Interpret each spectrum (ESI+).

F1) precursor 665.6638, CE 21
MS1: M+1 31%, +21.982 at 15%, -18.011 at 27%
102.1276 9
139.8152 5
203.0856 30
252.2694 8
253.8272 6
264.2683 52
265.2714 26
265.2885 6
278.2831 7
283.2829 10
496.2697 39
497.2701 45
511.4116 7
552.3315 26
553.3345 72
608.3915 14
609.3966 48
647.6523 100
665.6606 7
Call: The ion is C43H86NO3+. The selected precursor is its M+1 isotope peak. Retention 9.5 min.

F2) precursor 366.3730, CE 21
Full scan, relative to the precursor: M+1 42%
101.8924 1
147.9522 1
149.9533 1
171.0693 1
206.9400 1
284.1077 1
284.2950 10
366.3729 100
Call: Ion formula probably C24H48NO+. Retention 9.5 min.
Annotated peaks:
  284.2950 C18H38NO+ (loss of C6H10)
  366.3729 C24H48NO+ (precursor)
Chance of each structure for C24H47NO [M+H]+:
  N-cyclohexyloctadecanamide, CCCCCCCCCCCCCCCCCC(=O)NC1CCCCC1, p=0.12
  none of these, p=0.88

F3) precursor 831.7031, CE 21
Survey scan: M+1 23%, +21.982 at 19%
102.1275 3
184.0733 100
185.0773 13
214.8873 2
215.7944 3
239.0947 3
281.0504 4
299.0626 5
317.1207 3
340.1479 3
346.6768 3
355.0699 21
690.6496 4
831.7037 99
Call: Probably PC O-40:1, C48H96NO7P, as [M+H]+. The selected precursor is its M+1 isotope peak. Retention 9.6 min.

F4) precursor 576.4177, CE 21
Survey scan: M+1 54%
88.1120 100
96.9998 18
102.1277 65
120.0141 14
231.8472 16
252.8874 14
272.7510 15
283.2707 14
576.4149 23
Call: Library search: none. Candidate ion formulas, none certain: C34H59NO4P+ (44% of fragment height). Retention 9.6 min.

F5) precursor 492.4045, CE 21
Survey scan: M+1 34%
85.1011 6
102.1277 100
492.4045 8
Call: Ion formula probably C30H54NO4+. Retention 9.6 min.
Annotated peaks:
  85.1011 C6H13+
  492.4045 C30H54NO4+ (precursor)

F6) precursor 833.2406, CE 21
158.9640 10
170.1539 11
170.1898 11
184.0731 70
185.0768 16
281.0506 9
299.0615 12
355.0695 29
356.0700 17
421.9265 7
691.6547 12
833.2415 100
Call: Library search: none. No formula scored well. Retention 9.6 min.

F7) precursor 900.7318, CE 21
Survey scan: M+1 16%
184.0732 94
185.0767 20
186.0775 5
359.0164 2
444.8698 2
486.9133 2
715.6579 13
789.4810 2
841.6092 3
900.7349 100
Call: Probably PC 44:2, C52H100NO8P, as [M+H]+. The selected precursor is its M+2 isotope peak. Retention 9.6 min.

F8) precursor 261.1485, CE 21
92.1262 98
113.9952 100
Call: The ion is C16H21O3+. A better scan would help confirm this. Retention 9.6 min.

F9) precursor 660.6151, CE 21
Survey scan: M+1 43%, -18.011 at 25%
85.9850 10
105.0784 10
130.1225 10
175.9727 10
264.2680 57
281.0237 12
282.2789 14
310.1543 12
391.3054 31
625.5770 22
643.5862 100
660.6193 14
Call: Reads as inorganic or metal-containing ion. A better scan would help confirm this. Retention 9.7 min.

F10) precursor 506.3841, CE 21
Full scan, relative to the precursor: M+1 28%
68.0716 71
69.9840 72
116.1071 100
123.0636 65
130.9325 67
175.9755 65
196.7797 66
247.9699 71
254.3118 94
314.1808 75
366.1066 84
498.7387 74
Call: Ion formula probably C30H52NO5+. Much of the strong signal is not assigned to this ion. Retention 9.7 min.

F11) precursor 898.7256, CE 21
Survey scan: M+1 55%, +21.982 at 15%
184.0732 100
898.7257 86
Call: Probably PC 44:2, C52H100NO8P, as [M+H]+. A better scan would help confirm this. Retention 9.8 min.
Annotated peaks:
  184.0732 C5H15NO4P+
  898.7257 C52H101NO8P+ (precursor)

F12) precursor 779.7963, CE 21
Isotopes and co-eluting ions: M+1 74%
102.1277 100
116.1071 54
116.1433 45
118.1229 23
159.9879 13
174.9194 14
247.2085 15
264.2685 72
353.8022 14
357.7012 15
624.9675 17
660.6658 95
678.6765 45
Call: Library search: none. No formula scored well. Retention 9.8 min.

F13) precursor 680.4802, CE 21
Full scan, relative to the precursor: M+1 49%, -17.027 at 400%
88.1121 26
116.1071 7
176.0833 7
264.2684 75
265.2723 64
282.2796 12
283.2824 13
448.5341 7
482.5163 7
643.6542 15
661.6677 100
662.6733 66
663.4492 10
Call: The ion is C42H67NO4P+. This ion alone may not settle the call. Much of the strong signal is not assigned to this ion. Retention 9.8 min.

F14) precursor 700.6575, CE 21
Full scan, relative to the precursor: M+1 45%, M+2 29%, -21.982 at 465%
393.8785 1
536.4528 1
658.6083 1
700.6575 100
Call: The ion is C44H87NNaO3+. This ion alone may not settle the call. Retention 9.8 min.

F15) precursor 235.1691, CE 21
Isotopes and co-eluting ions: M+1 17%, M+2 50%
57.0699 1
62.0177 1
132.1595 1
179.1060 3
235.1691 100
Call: Likely formula C15H22O2 ([M+H]+, ion C15H23O2+). Retention 9.8 min.
Annotated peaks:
  57.0699 C4H9+ (loss of C11H14O2)
  179.1060 C11H15O2+ (loss of C4H8)
  235.1691 C15H23O2+ (precursor)
Chance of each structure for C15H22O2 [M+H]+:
  3,5-Di-tert-butylsalicylaldehyde, CC(C)(C)c1cc(C=O)c(O)c(C(C)(C)C)c1, p=0.13
  3,5-Ditert-butyl-4-hydroxybenzaldehyde, CC(C)(C)c1cc(C=O)cc(C(C)(C)C)c1O, p=0.06
  none of these, p=0.81

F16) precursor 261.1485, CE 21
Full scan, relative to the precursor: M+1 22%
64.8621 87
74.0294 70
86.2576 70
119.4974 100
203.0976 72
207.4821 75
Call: Ion formula probably C16H21O3+. A better scan would help confirm this. Retention 9.8 min.

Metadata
Species: Homo sapiens; human cytomegalovirus
MS platform: Thermo Orbitrap Exploris 240
Study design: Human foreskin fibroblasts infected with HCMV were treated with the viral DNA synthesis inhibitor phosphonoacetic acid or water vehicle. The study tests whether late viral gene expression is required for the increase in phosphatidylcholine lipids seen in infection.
Sample: material: cultured primary fibroblast cells; time: 72 hours post infection; strain: primary human foreskin fibroblasts (HFF); treatment: HCMV infection with phosphonoacetic acid; dose: 100 ug/mL; method: positive mode, reversed phase C18
Dataset: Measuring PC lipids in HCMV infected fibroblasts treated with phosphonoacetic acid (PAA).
